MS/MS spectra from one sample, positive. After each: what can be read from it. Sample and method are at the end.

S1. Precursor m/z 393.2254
strong (>30%): 149.023 [C8H5O3+] 393.225 [precursor]
medium (5-30%): 57.071 [C4H9+] 67.055 [C5H7+] 71.086 [C5H11+] 79.055 [C6H7+] 81.070 [C6H9+] 91.055 [C7H7+] 93.070 [C7H9+] 95.050 [C6H7O+] 95.086 [C7H11+] 105.070 [C8H9+] 107.049 [C7H7O+] 109.065 [C7H9O+] 117.070 [C9H9+] 119.086 [C9H11+] 131.085 [C10H11+] 150.027 167.034 [C8H7O4+] 184.073 375.215 [C20H32NaO5+ (H2O lost)] 391.208
Call: Best ion formula, uncertain: C20H34NaO6+. Retention 2.6 min.

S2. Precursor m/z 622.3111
strong (>30%): 86.097 [C5H12N+] 104.107 [C5H14NO+] 563.237 [C27H41NaO9P+ (C3H9N lost)]
medium (5-30%): 60.081 [C3H10N+] 70.066 [C4H8N+] 71.074 84.081 [C5H10N+] 105.111 125.000 146.982 [C2H5NaO4P+] 184.073 439.245 564.241 622.309 [precursor]
weak (<5%): 56.050 79.055 84.045 91.055 [C7H7+] 105.070 129.102 440.248 565.249
Call: A weak lead: PC 22:5;O, C30H50NO9P, [M+Na]+. Retention 2.6 min.

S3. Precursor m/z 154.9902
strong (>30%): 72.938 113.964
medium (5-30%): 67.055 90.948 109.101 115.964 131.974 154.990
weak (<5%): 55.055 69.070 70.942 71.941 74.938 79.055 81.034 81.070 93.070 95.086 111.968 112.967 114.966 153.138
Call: Reads as iron adduct ion (FeC4H7N2O+). Retention 2.5 min.

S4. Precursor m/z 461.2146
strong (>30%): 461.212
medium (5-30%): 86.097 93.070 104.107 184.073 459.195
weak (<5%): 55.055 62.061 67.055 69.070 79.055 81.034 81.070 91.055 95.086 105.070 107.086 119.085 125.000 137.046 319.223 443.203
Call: By mass alone: 119.085 C9H11+, 107.086 C8H11+, 105.070 C8H9+, 104.107 C5H14NO+, 95.086 C7H11+, 93.070 C7H9+, 91.055 C7H7+, 86.097 C5H12N+, 81.070 C6H9+, 81.034 C5H5O+, 79.055 C6H7+, 69.070 C5H9+, 67.055 C5H7+, 62.061 C2H8NO+, 55.055 C4H7+. Commonly read as 104.107 (choline), 91.055 (benzyl or tropylium), though other structures fit. Retention 2.6 min.

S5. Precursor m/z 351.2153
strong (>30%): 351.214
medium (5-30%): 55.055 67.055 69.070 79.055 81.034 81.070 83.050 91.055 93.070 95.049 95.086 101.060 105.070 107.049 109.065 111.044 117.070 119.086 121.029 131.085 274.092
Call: By mass alone: 131.085 C10H11+, 119.086 C9H11+, 117.070 C9H9+, 105.070 C8H9+, 101.060 C5H9O2+, 95.086 C7H11+, 95.049 C6H7O+, 93.070 C7H9+, 91.055 C7H7+, 83.050 C5H7O+, 81.070 C6H9+, 81.034 C5H5O+, 79.055 C6H7+, 69.070 C5H9+, 67.055 C5H7+, 55.055 C4H7+. Commonly read as 91.055 (benzyl or tropylium), though other structures fit. Retention 2.5 min.

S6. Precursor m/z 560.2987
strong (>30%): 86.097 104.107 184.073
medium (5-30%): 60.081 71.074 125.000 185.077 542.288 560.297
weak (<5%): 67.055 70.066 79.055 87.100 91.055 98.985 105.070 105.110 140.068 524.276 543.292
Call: Ranked ion formulas (unconfirmed): C27H47NO9P+ (score 0.85, explains 82%). Top candidate: [M+H]+ of C27H46NO9P. Assuming C27H47NO9P+: peaks explained: 542.288 C27H45NO8P+, 184.073 C5H15NO4P+, 125.000 C2H6O4P+, 104.107 C5H14NO+, 98.985 H4O4P+, 86.097 C5H12N+, 60.081 C3H10N+. Retention 2.5 min.

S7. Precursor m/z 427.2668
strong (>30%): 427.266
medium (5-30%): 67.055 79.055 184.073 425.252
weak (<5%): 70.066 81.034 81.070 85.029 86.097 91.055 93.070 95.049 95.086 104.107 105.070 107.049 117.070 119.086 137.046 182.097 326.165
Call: By mass alone: 119.086 C9H11+, 117.070 C9H9+, 105.070 C8H9+, 104.107 C5H14NO+, 95.086 C7H11+, 95.049 C6H7O+, 93.070 C7H9+, 91.055 C7H7+, 86.097 C5H12N+, 85.029 C4H5O2+, 81.070 C6H9+, 81.034 C5H5O+, 79.055 C6H7+, 70.066 C4H8N+, 67.055 C5H7+. Commonly read as 104.107 (choline), 91.055 (benzyl or tropylium), 70.066 (proline immonium), though other structures fit. Retention 2.5 min.

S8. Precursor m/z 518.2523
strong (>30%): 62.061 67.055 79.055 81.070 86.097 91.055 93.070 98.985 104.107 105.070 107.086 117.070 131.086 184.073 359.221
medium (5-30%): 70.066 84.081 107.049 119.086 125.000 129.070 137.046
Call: By mass alone: 131.086 C10H11+, 129.070 C10H9+, 119.086 C9H11+, 117.070 C9H9+, 107.086 C8H11+, 105.070 C8H9+, 104.107 C5H14NO+, 93.070 C7H9+, 91.055 C7H7+, 86.097 C5H12N+, 84.081 C5H10N+, 81.070 C6H9+, 79.055 C6H7+, 70.066 C4H8N+, 67.055 C5H7+, 62.061 C2H8NO+. Commonly read as 104.107 (choline), 91.055 (benzyl or tropylium), 84.081 (lysine or pipecolate immonium), though other structures fit. Ranked ion formulas (unconfirmed): C24H41NO9P+ (score 0.46, explains 100%). Retention 2.5 min.

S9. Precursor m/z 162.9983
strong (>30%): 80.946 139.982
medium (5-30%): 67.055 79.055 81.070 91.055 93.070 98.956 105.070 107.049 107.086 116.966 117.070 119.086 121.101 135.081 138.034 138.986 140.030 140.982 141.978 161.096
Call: Reads as inorganic or metal-containing ion. This scan alone may not settle the call. Retention 2.5 min.

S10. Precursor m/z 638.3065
strong (>30%): 86.097 [C5H12N+] 104.107 [C5H14NO+]
medium (5-30%): 60.081 [C3H10N+] 70.066 [C4H8N+] 71.073 84.081 [C5H10N+] 146.982 [C2H5NaO4P+] 184.073 455.240 579.232 [C27H41NaO10P+ (C3H9N lost)] 580.235 581.248 [C27H43NaO10P+ (C3H7N lost)] 638.305 [precursor]
weak (<5%): 72.081 89.060 [C4H9O2+] 91.055 [C7H7+] 105.111 125.000 129.102 457.256 577.216 578.219
Call: A weak lead: LPC 22:6;O3, C30H50NO10P, [M+Na]+. This ion alone may not settle the call. Retention 2.5 min.

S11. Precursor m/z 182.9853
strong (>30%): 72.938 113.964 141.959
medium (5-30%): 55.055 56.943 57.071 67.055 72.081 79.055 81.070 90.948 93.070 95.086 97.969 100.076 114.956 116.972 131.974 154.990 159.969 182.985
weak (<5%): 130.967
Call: Reads as inorganic or metal-containing ion. Retention 2.5 min.

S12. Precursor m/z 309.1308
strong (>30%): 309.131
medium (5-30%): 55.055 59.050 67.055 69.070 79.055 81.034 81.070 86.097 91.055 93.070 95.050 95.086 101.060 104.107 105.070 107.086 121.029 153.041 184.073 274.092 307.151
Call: By mass alone: 107.086 C8H11+, 105.070 C8H9+, 104.107 C5H14NO+, 101.060 C5H9O2+, 95.086 C7H11+, 95.050 C6H7O+, 93.070 C7H9+, 91.055 C7H7+, 86.097 C5H12N+, 81.070 C6H9+, 81.034 C5H5O+, 79.055 C6H7+, 69.070 C5H9+, 67.055 C5H7+, 59.050 C3H7O+, 55.055 C4H7+. Commonly read as 104.107 (choline), 91.055 (benzyl or tropylium), though other structures fit. Retention 2.5 min.

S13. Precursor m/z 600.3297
strong (>30%): 86.097 [C5H12N+] 104.107 [C5H14NO+] 184.073 [C5H15NO4P+]
medium (5-30%): 60.081 [C3H10N+] 71.074 125.000 [C2H6O4P+] 582.318 [C30H49NO8P+ (H2O lost)] 600.329 [precursor]
weak (<5%): 87.100 98.985 105.110 185.077
Call: C30H51NO9P+; most likely C30H50NO9P as [M+H]+. No structure assigned. Likely class: Glycerophospholipids. Retention 2.6 min.

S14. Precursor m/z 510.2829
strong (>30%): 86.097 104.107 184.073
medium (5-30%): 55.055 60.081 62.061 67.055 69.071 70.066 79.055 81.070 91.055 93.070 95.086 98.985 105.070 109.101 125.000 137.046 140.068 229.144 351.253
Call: Ranked ion formulas (unconfirmed): C23H45NO9P+ (score 0.53, explains 92%). Top candidate: [M+H]+ of C23H44NO9P. Assuming C23H45NO9P+: fragment formulas: 351.253 C21H35O4+, 229.144 C12H21O4+, 184.073 C5H15NO4P+, 125.000 C2H6O4P+, 109.101 C8H13+, 105.070 C8H9+, 104.107 C5H14NO+, 98.985 H4O4P+, 95.086 C7H11+, 93.070 C7H9+, 91.055 C7H7+, 86.097 C5H12N+, 81.070 C6H9+, 79.055 C6H7+, 70.066 C4H8N+, 69.071 C5H9+, 67.055 C5H7+, 62.061 C2H8NO+, 60.081 C3H10N+, 55.055 C4H7+. Retention 2.6 min.

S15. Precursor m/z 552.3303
strong (>30%): 86.097 [C5H12N+] 104.107 [C5H14NO+] 184.073 [C5H15NO4P+]
medium (5-30%): 60.081 [C3H10N+] 125.000 [C2H6O4P+] 534.319 [C26H49NO8P+ (H2O lost)] 552.330 [precursor]
weak (<5%): 67.055 71.074 87.100 98.984 [H4O4P+] 105.110 185.077 535.324
Call: A weak lead: LPC 18:2;O2, C26H50NO9P, [M+H]+. Retention 2.5 min.

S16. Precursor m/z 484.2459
strong (>30%): 62.061 [C2H8NO+] 67.055 [C5H7+] 70.066 [C4H8N+] 79.055 [C6H7+] 81.070 [C6H9+] 86.097 [C5H12N+] 91.055 [C7H7+] 93.070 [C7H9+] 98.985 [H4O4P+] 104.107 [C5H14NO+] 105.070 [C8H9+] 117.070 [C9H9+] 123.055 129.070 [C10H9+] 131.086 [C10H11+] 143.086 [C11H11+] 184.073 [C5H15NO4P+] 269.190 343.226
medium (5-30%): 95.086 [C7H11+] 107.086 [C8H11+] 227.179 [C17H23+]
Call: Best ion formula, uncertain: C24H39NO7P+. This ion alone may not settle the call. Retention 2.6 min.

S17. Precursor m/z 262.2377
strong (>30%): 214.216 [C13H28NO+ (CH4O2 lost)] 262.238 [precursor]
medium (5-30%): 55.055 [C4H7+] 56.050 [C3H6N+] 57.071 [C4H9+] 67.055 [C5H7+] 74.061 [C3H8NO+] 79.055 [C6H7+] 81.034 [C5H5O+] 81.070 [C6H9+] 88.076 [C4H10NO+] 91.055 [C7H7+] 93.070 [C7H9+] 105.070 [C8H9+] 107.049 109.065 [C7H9O+] 117.070 119.085 [C9H11+] 129.070 131.085 133.101 [C10H13+] 145.101
Call: Tentatively N,N-bis(2-hydroxyethyl)decan-1-amine oxide, CCCCCCCCCC[N+]([O-])(CCO)CCO or a related isomer (C14H31NO3, [M+H]+). This scan alone may not settle the call. Retention 2.5 min.
Chance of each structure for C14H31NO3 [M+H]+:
N,N-bis(2-hydroxyethyl)decan-1-amine oxide, CCCCCCCCCC[N+]([O-])(CCO)CCO (58%)
other (42%)

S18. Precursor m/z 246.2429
strong (>30%): 246.242 [precursor]
medium (5-30%): 57.071 [C4H9+] 67.055 [C5H7+] 70.066 79.055 [C6H7+] 81.070 [C6H9+] 88.076 91.055 93.070 [C7H9+] 106.087 124.087 227.183 228.232 [C14H30NO+ (H2O lost)]
weak (<5%): 55.055 [C4H7+] 56.965 69.070 [C5H9+] 95.086 [C7H11+] 102.092 105.070 117.070 129.070 131.086
Call: Composition C14H32NO2+; not identified further. Retention 2.5 min.

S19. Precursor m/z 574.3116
strong (>30%): 86.097 [C5H12N+] 104.107 [C5H14NO+] 184.073 [C5H15NO4P+]
medium (5-30%): 60.081 [C3H10N+] 62.061 [C2H8NO+] 67.055 [C5H7+] 71.074 79.055 [C6H7+] 81.070 [C6H9+] 91.055 [C7H7+] 93.070 [C7H9+] 98.985 [H4O4P+] 105.070 [C8H9+] 117.070 [C9H9+] 119.086 [C9H11+] 125.000 [C2H6O4P+] 146.982 155.010 [C3H8O5P+] 391.245 515.238 516.242 574.314 [precursor]
Call: C28H49NO9P+; most likely C28H48NO9P as [M+H]+. No structure assigned. This scan alone may not settle the call. Retention 2.6 min.

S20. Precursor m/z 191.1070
strong (>30%): 80.946 91.055 [C7H7+] 105.070 [C8H9+ (C4H6O2 lost)] 116.966 131.086 [C10H11+ (C2H4O2 lost)] 133.065 [C9H9O+ (C3H6O lost)] 133.101 [C10H13+ (C2H2O2 lost)] 139.982 167.977 191.106 [precursor]
medium (5-30%): 56.965 67.055 [C5H7+] 79.055 [C6H7+] 81.034 [C5H5O+] 81.070 [C6H9+] 93.070 [C7H9+ (C5H6O2 lost)] 107.086 [C8H11+ (C4H4O2 lost)] 117.070 [C9H9+ (C3H6O2 lost)] 119.086 [C9H11+ (C3H4O2 lost)] 145.101 [C11H13+ (CH2O2 lost)] 147.117 [C11H15+ (CO2 lost)] 154.969
Call: Best ion formula, uncertain: C12H15O2+. This scan alone may not settle the call. Retention 2.5 min.
Chance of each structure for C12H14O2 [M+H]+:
Ligustilide, CCCC=C1OC(=O)C2=C1CCC=C2 (15%)
other (85%)

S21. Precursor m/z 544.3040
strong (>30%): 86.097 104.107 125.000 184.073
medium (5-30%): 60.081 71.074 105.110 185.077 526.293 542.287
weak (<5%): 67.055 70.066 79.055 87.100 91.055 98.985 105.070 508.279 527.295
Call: By mass alone: 104.107 C5H14NO+, 86.097 C5H12N+, 60.081 C3H10N+. Commonly read as 104.107 (choline), though other structures fit. Retention 2.6 min.

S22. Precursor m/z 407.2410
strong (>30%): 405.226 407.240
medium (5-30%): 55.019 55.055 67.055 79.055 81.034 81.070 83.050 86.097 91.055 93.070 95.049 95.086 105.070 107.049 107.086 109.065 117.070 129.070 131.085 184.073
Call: By mass alone: 131.085 C10H11+, 129.070 C10H9+, 117.070 C9H9+, 107.086 C8H11+, 107.049 C7H7O+, 105.070 C8H9+, 95.086 C7H11+, 95.049 C6H7O+, 93.070 C7H9+, 91.055 C7H7+, 86.097 C5H12N+, 83.050 C5H7O+, 81.070 C6H9+, 81.034 C5H5O+, 79.055 C6H7+, 67.055 C5H7+, 55.055 C4H7+, 55.019 C3H3O+. Commonly read as 91.055 (benzyl or tropylium), though other structures fit. Retention 2.6 min.

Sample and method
Source: Mus musculus
MS platform: Q Exactive
Study design: Untargeted LC-MS of mouse heart slices, examined for carnitine-related metabolites in positive mode. Slices were extracted with different solvent schemes, and vehicle and carnitine-treated slices plus blanks and pooled QC were run.
Material: heart slices
Method: C8 column, positive mode, Q Exactive
Extract: methanol-water (1:1)
Latitude and longitude as deposited: 35.19 N, 97.44 W
Dataset: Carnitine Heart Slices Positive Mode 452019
